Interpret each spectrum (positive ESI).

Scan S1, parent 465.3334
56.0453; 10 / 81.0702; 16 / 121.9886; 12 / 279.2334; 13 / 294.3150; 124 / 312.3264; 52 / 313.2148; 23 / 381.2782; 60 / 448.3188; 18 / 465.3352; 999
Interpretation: Ion formula C29H46NaO3+; adduct and structure open. This ion alone may not settle the call. Elutes at 7.1 min.

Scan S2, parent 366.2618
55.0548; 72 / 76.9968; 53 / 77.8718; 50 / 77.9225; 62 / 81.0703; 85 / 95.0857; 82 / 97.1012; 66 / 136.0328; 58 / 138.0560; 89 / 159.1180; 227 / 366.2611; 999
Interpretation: By mass alone: 97.1012 C7H13+, 95.0857 C7H11+, 81.0703 C6H9+, 55.0548 C4H7+. Elutes at 6.8 min.

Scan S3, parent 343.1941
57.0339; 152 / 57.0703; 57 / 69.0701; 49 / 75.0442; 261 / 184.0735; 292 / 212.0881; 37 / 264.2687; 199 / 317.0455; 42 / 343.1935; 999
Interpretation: By mass alone: 75.0442 C3H7O2+, 69.0701 C5H9+, 57.0703 C4H9+, 57.0339 C3H5O+. Elutes at 7.8 min.

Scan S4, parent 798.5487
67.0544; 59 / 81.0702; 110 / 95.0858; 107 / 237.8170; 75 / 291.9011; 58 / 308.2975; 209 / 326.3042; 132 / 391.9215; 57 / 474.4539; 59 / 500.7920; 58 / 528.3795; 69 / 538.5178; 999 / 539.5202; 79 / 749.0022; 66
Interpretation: Tentatively the lipid PI-Cer 34:0;O3 (C40H80NO12P, [M+H]+). Confidence 0.58. Elutes at 8.4 min.
Annotated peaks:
  67.0544 = C5H7+
  81.0702 = C6H9+
  95.0858 = C7H11+
  326.3042 = C20H40NO2+
  538.5178 = C34H68NO3+

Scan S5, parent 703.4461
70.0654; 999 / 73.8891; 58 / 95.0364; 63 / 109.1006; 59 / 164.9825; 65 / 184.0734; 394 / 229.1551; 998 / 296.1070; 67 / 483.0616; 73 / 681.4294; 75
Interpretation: By mass alone: 109.1006 C8H13+, 70.0654 C4H8N+. Often a marker: 70.0654 (proline immonium); isomers are possible. Formula candidates: C46H59N2O4+, score 0.17. Elutes at 7.5 min.

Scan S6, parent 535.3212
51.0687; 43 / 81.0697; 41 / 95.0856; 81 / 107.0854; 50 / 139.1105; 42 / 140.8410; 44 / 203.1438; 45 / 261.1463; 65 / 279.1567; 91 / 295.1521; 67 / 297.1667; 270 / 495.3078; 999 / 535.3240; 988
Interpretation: Best ion formula, uncertain: C28H48NaO8+. This scan alone may not settle the call. Elutes at 5.8 min.

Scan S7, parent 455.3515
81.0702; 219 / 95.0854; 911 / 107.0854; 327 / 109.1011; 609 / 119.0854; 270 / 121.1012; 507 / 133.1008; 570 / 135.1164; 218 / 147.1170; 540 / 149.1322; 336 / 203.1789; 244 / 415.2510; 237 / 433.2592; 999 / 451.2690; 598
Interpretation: Likely formula C30H46O3 ([M+H]+, ion C30H47O3+). Confidence 0.78. Elutes at 6.7 min.
Annotated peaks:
  81.0702 = C6H9+
  95.0854 = C7H11+
  107.0854 = C8H11+
  109.1011 = C8H13+
  119.0854 = C9H11+
  121.1012 = C9H13+
  133.1008 = C10H13+
  135.1164 = C10H15+
  147.1170 = C11H15+
  149.1322 = C11H17+
  203.1789 = C15H23+

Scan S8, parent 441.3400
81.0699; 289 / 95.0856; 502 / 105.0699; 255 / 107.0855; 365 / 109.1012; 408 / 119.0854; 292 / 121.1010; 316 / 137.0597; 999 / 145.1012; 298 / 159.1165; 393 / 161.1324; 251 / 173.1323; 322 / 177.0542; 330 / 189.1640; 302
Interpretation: By mass alone: 173.1323 C13H17+, 161.1324 C12H17+, 159.1165 C12H15+, 145.1012 C11H13+, 121.1010 C9H13+, 119.0854 C9H11+, 109.1012 C8H13+, 107.0855 C8H11+, 105.0699 C8H9+, 95.0856 C7H11+, 81.0699 C6H9+. Elutes at 4.3 min.

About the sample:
Sample origin: Mus musculus
Instrument: Q Exactive
Method: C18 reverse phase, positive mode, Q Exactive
Material: stool
Latitude and longitude as deposited: 42.06 N, 87.67 W
Strain: C57BL/6N
Sleep: sleep deprivation
Extract: methanol-water (1:1)
Time: pre sleep deprivation
Treatment: MV
Project: ONR Primary - Stool
